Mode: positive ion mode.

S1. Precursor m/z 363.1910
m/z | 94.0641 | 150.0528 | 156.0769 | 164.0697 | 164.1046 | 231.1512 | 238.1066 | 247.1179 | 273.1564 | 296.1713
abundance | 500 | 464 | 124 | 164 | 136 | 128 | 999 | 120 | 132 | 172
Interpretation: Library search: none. Formula: undetermined. Small ions: 94.0641 C6H8N+. RT 2.9 min.

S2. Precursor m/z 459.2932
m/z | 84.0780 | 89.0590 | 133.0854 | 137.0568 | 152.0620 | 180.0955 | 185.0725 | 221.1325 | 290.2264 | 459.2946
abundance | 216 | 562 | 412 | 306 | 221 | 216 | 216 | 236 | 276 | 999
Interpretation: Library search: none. Formula: undetermined. Small ions: 133.0854 C6H13O3+, 89.0590 C4H9O2+. RT 2.7 min.

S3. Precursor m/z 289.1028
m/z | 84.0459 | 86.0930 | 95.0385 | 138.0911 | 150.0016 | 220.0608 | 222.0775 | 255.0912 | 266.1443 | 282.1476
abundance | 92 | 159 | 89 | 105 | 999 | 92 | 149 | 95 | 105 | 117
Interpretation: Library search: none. Formula: undetermined. RT 2.2 min.

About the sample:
Organism: Homo sapiens
Instrument: maXis
Study design: Fecal samples from a twin cohort were analysed by untargeted LC-MS to find non-invasive biomarkers of disease severity in non-alcoholic fatty liver disease. Healthy participants are compared with people with liver cirrhosis.
This injection: material: feces; clinical group: liver cirrhosis; extract: methanol-water (1:1); method: reverse phase C18, ESI positive, maXis II
Study: twin study
Accession: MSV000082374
